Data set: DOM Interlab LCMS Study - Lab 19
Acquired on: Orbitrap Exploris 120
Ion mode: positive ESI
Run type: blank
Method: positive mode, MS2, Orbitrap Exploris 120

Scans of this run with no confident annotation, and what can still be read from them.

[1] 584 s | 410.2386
97.0647	100	C6H9O+
101.0597	58	C5H9O2+
202.0777	58
99.0440	56	C5H7O2+
113.0596	56	C6H9O2+
123.0804	46
95.0855	37	C7H11+
131.0702	34	C6H11O3+
69.0699	33	C5H9+
115.0753	32	C6H11O2+
59.0492	29	C3H7O+
109.1011	28	C8H13+
99.0804	26	C6H11O+
109.0647	26	C7H9O+
111.0804	23	C7H11O+
81.0699	23	C6H9+
55.0543	22	C4H7+
57.0335	21	C3H5O+
121.1012	21
125.0597	20	C7H9O2+
137.0961	17
71.0491	16	C4H7O+
67.0542	15	C5H7+
107.0855	15	C8H11+
85.0647	14	C5H9O+
85.0284	14	C4H5O2+
73.0648	14	C4H9O+
83.0855	14	C6H11+
169.0860	13	C9H13O3+
124.0838	13
127.0753	13	C7H11O2+
93.0698	11	C7H9+
123.0416	11
125.0962	10
123.1168	10
139.0753	10	C8H11O2+
-> Ion C18H36NO9+, likely [M+NH4]+ of C18H32O9; structure open. (p = 0.90)

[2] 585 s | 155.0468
98.9841	100	H4O4P+ (C4H8 lost)
95.0855	18
109.1011	15
137.0961	9
113.9636	9
97.0647	8
43.0179	6	C2H3O+ (C2H9O3P lost)
109.0647	6
81.0699	4
67.0542	4
140.0107	4
95.0491	3
113.0597	3
57.0699	3
113.0960	2
123.0804	2
72.9371	2
-> Tentatively Diethyl hydrogen phosphate, CCOP(=O)(O)OCC (C4H11O4P, [M+H]+). This spectrum alone may not be enough to confirm it. (p = 0.63).
Ranked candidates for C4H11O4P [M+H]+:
- Diethyl hydrogen phosphate, CCOP(=O)(O)OCC, p=0.63
- none of these, p=0.37

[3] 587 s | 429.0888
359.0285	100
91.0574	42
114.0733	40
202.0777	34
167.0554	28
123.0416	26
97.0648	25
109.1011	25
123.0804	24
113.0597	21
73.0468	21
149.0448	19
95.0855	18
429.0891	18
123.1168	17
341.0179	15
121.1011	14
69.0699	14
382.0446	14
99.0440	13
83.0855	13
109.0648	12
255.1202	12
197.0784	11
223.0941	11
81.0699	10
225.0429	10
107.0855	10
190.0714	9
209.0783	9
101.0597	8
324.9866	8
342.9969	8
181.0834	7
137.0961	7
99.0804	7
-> By mass alone: 149.0448 C5H9O5+, 113.0597 C6H9O2+, 109.1011 C8H13+, 109.0648 C7H9O+, 107.0855 C8H11+, 101.0597 C5H9O2+, 99.0804 C6H11O+, 99.0440 C5H7O2+, 97.0648 C6H9O+, 95.0855 C7H11+, 83.0855 C6H11+, 81.0699 C6H9+, 69.0699 C5H9+.

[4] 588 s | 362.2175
99.0440	100	C5H7O2+
97.0648	94	C6H9O+
113.0596	68	C6H9O2+
123.0804	45
101.0597	43	C5H9O2+
202.0777	40
111.0804	34	C7H11O+
95.0855	33	C7H11+
69.0699	27	C5H9+
109.1011	27	C8H13+
115.0753	27	C6H11O2+
109.0648	27	C7H9O+
99.0804	27	C6H11O+
59.0492	24	C3H7O+
55.0542	23	C4H7+
57.0335	21	C3H5O+
81.0699	21	C6H9+
123.1168	20
121.1011	20
85.0648	19	C5H9O+
83.0855	19	C6H11+
95.0491	19	C6H7O+
157.0858	18	C8H13O3+
71.0491	18	C4H7O+
107.0855	18	C8H11+
93.0699	18	C7H9+
85.0284	16	C4H5O2+
169.0859	16	C9H13O3+ (C8H19NO4 lost)
125.0961	16
125.0596	16	C7H9O2+
111.0440	15	C6H7O2+
137.0960	14
67.0542	14	C5H7+
83.0491	13	C5H7O+
127.0753	13	C7H11O2+
141.0909	13	C8H13O2+
-> Ion C17H32NO7+, likely [M+NH4]+ of C17H28O7; structure open. (p = 0.86)

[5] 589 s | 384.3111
333.2788	100
95.0855	54	C7H11+
57.0699	53	C4H9+
81.0699	45	C6H9+
109.1011	36	C8H13+
207.1743	36	C14H23O+ (C8H19NO3 lost)
202.0777	33
121.1011	33
83.0855	29	C6H11+
69.0699	28	C5H9+
67.0542	27	C5H7+
350.3053	27
107.0854	25	C8H11+
97.0648	25	C6H9O+
93.0698	23	C7H9+
127.1117	21	C8H15O+
149.1325	20	C11H17+
223.1692	19	C14H23O2+ (C8H19NO2 lost)
123.0804	17
123.0416	17
123.1167	16
135.1168	15	C10H15+
97.1011	13	C7H13+
133.1012	12	C10H13+
305.2841	12	C21H37O+ (CH5NO3 lost)
55.0543	12	C4H7+
179.1431	12	C12H19O+
125.0961	11
119.0855	11	C9H11+
189.1637	11	C14H21+ (C8H21NO4 lost)
79.0542	11	C6H7+
224.2008	10	C14H26NO+ (C8H16O3 lost)
109.0647	10	C7H9O+
111.0804	10	C7H11O+
95.0491	10	C6H7O+
240.1957	10	C14H26NO2+ (C8H16O2 lost)
-> Ion C22H42NO4+, likely [M+NH4]+ of C22H38O4; structure open. (p = 0.72)

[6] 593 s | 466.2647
97.0647	100	C6H9O+
99.0440	73	C5H7O2+
113.0597	56	C6H9O2+
202.0777	52
123.0804	50
101.0596	40	C5H9O2+
115.0753	40	C6H11O2+
111.0804	35	C7H11O+
95.0855	34	C7H11+
109.0647	29	C7H9O+
109.1011	29	C8H13+
69.0699	27	C5H9+
59.0492	24	C3H7O+
71.0491	21	C4H7O+
55.0542	21	C4H7+
85.0647	20	C5H9O+
73.0648	20	C4H9O+
99.0804	19	C6H11O+
131.0702	19	C6H11O3+
137.0961	17
57.0335	16	C3H5O+
111.0440	16	C6H7O2+
121.1011	16
81.0698	15	C6H9+
123.1168	15
83.0855	15	C6H11+
125.0596	14	C7H9O2+
93.0699	14	C7H9+
169.0859	14	C9H13O3+
67.0542	14	C5H7+
107.0855	12	C8H11+
139.0753	12	C8H11O2+
125.0959	11
85.0284	11	C4H5O2+
95.0491	11	C6H7O+
127.0753	11	C7H11O2+
-> Ion C21H40NO10+, likely [M+NH4]+ of C21H36O10; structure open. (p = 0.89)

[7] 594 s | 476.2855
97.0648	100	C6H9O+
99.0440	87	C5H7O2+
123.0804	58
113.0597	55	C6H9O2+
202.0777	54
95.0855	45	C7H11+
111.0804	34	C7H11O+
121.1011	33
109.1012	31	C8H13+
101.0597	29	C5H9O2+
115.0754	26	C6H11O2+
123.0416	25
69.0699	25	C5H9+
99.0804	24	C6H11O+
123.1168	24
137.0961	23
109.0647	21	C7H9O+
59.0492	19	C3H7O+
83.0856	19	C6H11+
55.0542	18	C4H7+
137.0572	18
107.0855	18	C8H11+
81.0699	17	C6H9+
71.0492	17	C4H7O+
93.0699	16	C7H9+
125.0961	15
197.0786	14
85.0648	13	C5H9O+
169.0859	13	C9H13O3+
125.0596	12	C7H9O2+
153.0910	12	C9H13O2+
139.0753	12	C8H11O2+
83.0492	11	C5H7O+
135.1168	11	C10H15+
95.0491	11	C6H7O+
255.1203	11
-> Best ion formula, uncertain: C23H42NO9+. (p = 0.55)

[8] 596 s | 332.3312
332.3312	100	C23H42N+ precursor
91.0542	32	C7H7+
240.2686	22	C16H34N+ (C7H8 lost)
58.0652	11	C3H8N+
119.0855	5	C9H11+
169.0859	3
202.0777	3
113.0597	2
97.0648	2
109.0648	2
123.0804	2
95.0855	2	C7H11+
101.0597	2
111.0440	1
121.1012	1
109.1011	1
123.1168	1
99.0440	1
99.0804	1
81.0699	1
127.0753	1
111.0804	1
83.0855	1
69.0699	1
107.0855	1
167.1067	1
212.2373	1
125.0960	1
209.1173	1
137.0961	1
153.0910	1
-> [M]+ of C23H42N; probably Benzyl-dimethyl-tetradecylammonium, CCCCCCCCCCCCCC[N+](C)(C)Cc1ccccc1 or a near isomer. (p = 0.90).
Ranked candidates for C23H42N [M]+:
- Benzyl-dimethyl-tetradecylammonium, CCCCCCCCCCCCCC[N+](C)(C)Cc1ccccc1, p=0.90
- none of these, p=0.10

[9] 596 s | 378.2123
97.0648	100	C6H9O+
99.0440	83	C5H7O2+
202.0777	67
101.0597	52	C5H9O2+
113.0597	51	C6H9O2+
123.0804	50
95.0855	45	C7H11+
57.0335	44	C3H5O+
111.0804	42	C7H11O+
115.0753	37	C6H11O2+
85.0648	35	C5H9O+
109.1011	31	C8H13+
55.0543	29	C4H7+
71.0491	28	C4H7O+
59.0492	26	C3H7O+
73.0648	25	C4H9O+
99.0804	24	C6H11O+
360.2595	22
109.0648	20	C7H9O+
121.1012	20
69.0699	20	C5H9+
81.0699	20	C6H9+
137.0961	19
141.0910	18	C8H13O2+
93.0698	18	C7H9+
85.0284	18	C4H5O2+
111.0440	18	C6H7O2+
83.0856	16	C6H11+
125.0960	15
69.0335	15	C4H5O+
123.1168	15
157.0860	15	C8H13O3+
125.0596	15	C7H9O2+
83.0491	14	C5H7O+
139.0753	13	C8H11O2+
67.0543	13	C5H7+
-> Ion C17H32NO8+, likely [M+NH4]+ of C17H28O8; structure open. (p = 0.86).
Ranked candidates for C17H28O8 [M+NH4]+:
- C(OCC(COCC1CO1)(COCC1CO1)COCC1CO1)C1CO1, p=0.13
- none of these, p=0.87

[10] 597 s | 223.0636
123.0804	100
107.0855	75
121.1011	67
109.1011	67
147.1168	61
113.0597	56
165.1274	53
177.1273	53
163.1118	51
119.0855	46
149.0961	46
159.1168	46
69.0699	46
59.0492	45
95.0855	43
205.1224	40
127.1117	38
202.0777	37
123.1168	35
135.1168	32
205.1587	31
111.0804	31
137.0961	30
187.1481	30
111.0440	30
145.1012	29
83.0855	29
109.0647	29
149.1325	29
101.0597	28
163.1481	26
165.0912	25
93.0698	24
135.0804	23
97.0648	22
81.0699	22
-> By mass alone: 135.0804 C9H11O+, 127.1117 C8H15O+, 119.0855 C9H11+, 113.0597 C6H9O2+, 111.0804 C7H11O+, 109.0647 C7H9O+, 107.0855 C8H11+, 101.0597 C5H9O2+, 97.0648 C6H9O+, 95.0855 C7H11+, 93.0698 C7H9+, 83.0855 C6H11+, 81.0699 C6H9+, 69.0699 C5H9+, 59.0492 C3H7O+.

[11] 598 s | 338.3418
338.3419	100	C22H44NO+ precursor
83.0855	57	C6H11+
69.0699	53	C5H9+
97.1011	49	C7H13+
95.0855	42	C7H11+
57.0699	37	C4H9+
109.1012	35	C8H13+
321.3153	35	C22H41O+ (NH3 lost)
71.0855	29	C5H11+
303.3047	28	C22H39+ (H2O + NH3 lost)
111.1168	27	C8H15+
81.0699	27	C6H9+
97.0648	27	C6H9O+
121.1011	24
202.0777	22
135.1168	21	C10H15+
111.0804	20	C7H11O+
114.0913	20	C6H12NO+
149.1325	19	C11H17+ (C11H27NO lost)
123.1168	19
100.0757	18	C5H10NO+
55.0543	17	C4H7+
123.0804	16
125.0961	16
107.0854	16	C8H11+
85.1012	15	C6H13+
128.1070	13	C7H14NO+
93.0699	12	C7H9+
67.0542	12	C5H7+
163.1482	11	C12H19+ (C10H25NO lost)
139.1118	10	C9H15O+ (C13H29N lost)
101.0597	10
125.1324	9	C9H17+
59.0492	8	C3H7O+
86.0600	8	C4H8NO+
142.1227	8	C8H16NO+ (C14H28 lost)
-> Ion C22H44NO+, likely [M+H]+ of C22H43NO; structure open. (p = 0.93)

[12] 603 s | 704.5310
510.4881	100	C32H64NO3+ (C6H10O7 lost)
528.4987	28	C32H66NO4+ (C6H8O6 lost)
284.2948	25	C18H38NO+
266.2842	19	C18H36N+
244.2271	11	C14H30NO2+
492.4778	9	C32H62NO2+
95.0855	7	C7H11+
81.0699	5	C6H9+
97.0648	5	C6H9O+
109.1011	5	C8H13+
202.0777	4
511.4914	4
83.0855	4	C6H11+
686.5204	4	C38H72NO9+ (H2O lost)
254.2842	3
123.0804	3
99.0440	3
97.1011	3
113.0596	3
123.1168	2
-> Tentatively Alpha-Galactouronosylceramide II, CCCCCCCCCCCCCCCC(O)C(COC1OC(C(=O)O)C(O)C(O)C1O)NC(=O)C(O)CCCCCCCCCCCC or a related isomer (C38H73NO10, [M+H]+). (p = 0.53).
Ranked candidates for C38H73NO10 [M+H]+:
- Alpha-Galactouronosylceramide II, CCCCCCCCCCCCCCCC(O)C(COC1OC(C(=O)O)C(O)C(O)C1O)NC(=O)C(O)CCCCCCCCCCCC, p=0.40
- none of these, p=0.60

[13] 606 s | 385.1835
123.0416	100	C5H8NaO2+
385.1836	88	C17H30NaO8+ precursor
202.0777	46
255.1202	44	C11H20NaO5+ (C6H10O3 lost)
97.0648	43	C6H9O+
95.0855	42	C7H11+
137.0572	41	C6H10NaO2+
123.0804	40
197.0784	33	C8H14NaO4+ (C9H16O4 lost)
237.1097	33	C11H18NaO4+ (C6H12O4 lost)
109.1011	31	C8H13+
113.0596	29	C6H9O2+
183.0627	29	C7H12NaO4+
99.0440	26	C5H7O2+
181.0834	25	C8H14NaO3+
121.1011	23
69.0699	22	C5H9+
123.1168	20
101.0597	20	C5H9O2+
83.0855	19	C6H11+
324.3262	19
311.1466	19	C14H24NaO6+ (C3H6O2 lost)
81.0699	18	C6H9+
137.0961	18
111.0805	15	C7H11O+
107.0855	14	C8H11+
109.0647	13	C7H9O+
253.1047	13	C11H18NaO5+ (C6H12O3 lost)
55.0542	12	C4H7+
179.0678	12	C8H12NaO3+
125.0960	12
193.0835	12	C9H14NaO3+ (C8H16O5 lost)
223.0940	12	C10H16NaO4+ (C7H14O4 lost)
57.0699	11	C4H9+
367.2274	11
135.1168	11	C10H15+
-> Best ion formula, uncertain: C17H30NaO8+. (p = 0.62)

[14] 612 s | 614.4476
227.2005	100	C14H27O2+
97.0648	13	C6H9O+
89.0597	10	C4H9O2+
123.0804	10
99.0440	10	C5H7O2+
95.0855	8	C7H11+
133.0859	7	C6H13O3+
109.1011	7	C8H13+
113.0597	7	C6H9O2+
123.0416	7
202.0777	6
101.0597	5	C5H9O2+
121.1011	5
109.0648	4	C7H9O+
111.0804	4	C7H11O+
123.1168	4
83.0855	4
137.0961	4
69.0699	4
107.0855	4
81.0699	4
115.0753	4
99.0804	3
181.0834	3
139.0754	3
71.0492	2
93.0699	2
85.0648	2
125.0960	2
614.4445	2	C30H64NO11+ precursor
125.0597	2
177.1121	2
111.0440	2
131.0702	2
135.1168	2
95.0491	2
-> Ion C30H64NO11+, likely [M+NH4]+ of C30H60O11; structure open. (p = 0.75).
Ranked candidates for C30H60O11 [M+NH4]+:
- CCCCCCCCCCCC(=O)OCCOCCOCCOCCOCCOCCOCCOCCOCCO, p=0.44
- none of these, p=0.56

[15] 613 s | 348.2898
331.2632	100	C22H35O2+ (NH3 lost)
97.0648	52	C6H9O+
169.0859	50
202.0777	45
113.0597	42	C6H9O2+
123.0804	39
348.2894	38	C22H38NO2+ precursor
109.0647	38	C7H9O+
179.1430	36	C12H19O+ (C10H19NO lost)
95.0855	35	C7H11+
121.1011	32
109.1011	31	C8H13+
101.0597	31	C5H9O2+
69.0699	27	C5H9+
81.0699	27	C6H9+
99.0440	25	C5H7O2+
111.0804	22	C7H11O+
95.0491	22	C6H7O+
107.0855	21	C8H11+
93.0699	20	C7H9+
115.0753	20	C6H11O2+
55.0543	19	C4H7+
83.0855	18	C6H11+
59.0491	17	C3H7O+
119.0855	17	C9H11+
133.1011	16	C10H13+
123.1168	16
205.1587	15	C14H21O+ (C8H17NO lost)
125.0597	15	C7H9O2+
67.0542	15	C5H7+
99.0804	15	C6H11O+
57.0699	14	C4H9+
125.0960	14
303.2684	13	C21H35O+ (CH3NO lost)
137.0961	13
135.1168	13	C10H15+
-> Best ion formula, uncertain: C22H38NO2+. (p = 0.77)

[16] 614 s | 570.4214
227.2006	100	C14H27O2+
97.0648	41	C6H9O+
123.0804	33
202.0777	28
99.0440	27	C5H7O2+
95.0855	24	C7H11+
123.0416	21
113.0596	21	C6H9O2+
109.1011	19	C8H13+
101.0597	17	C5H9O2+
123.1168	16
121.1012	16
69.0699	14	C5H9+
137.0961	12
89.0597	12	C4H9O2+
111.0804	11	C7H11O+
115.0753	11	C6H11O2+
81.0699	11	C6H9+
109.0647	10	C7H9O+
107.0855	10	C8H11+
99.0804	10	C6H11O+
83.0855	10	C6H11+
181.0832	9
125.0960	9
93.0698	8	C7H9+
133.0858	8	C6H13O3+
137.0573	8
67.0543	8	C5H7+
71.0491	7	C4H7O+
131.0702	7	C6H11O3+
197.0783	7
119.0855	7	C9H11+
73.0648	7	C4H9O+
139.0754	7	C8H11O2+
149.1326	6	C11H17+
111.0440	6	C6H7O2+
-> Best ion formula, uncertain: C28H60NO10+. (p = 0.65).
Ranked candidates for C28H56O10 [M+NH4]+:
- CCCCCCCCCCCC(=O)OCCOCCOCCOCCOCCOCCOCCOCCO, p=0.48
- none of these, p=0.52
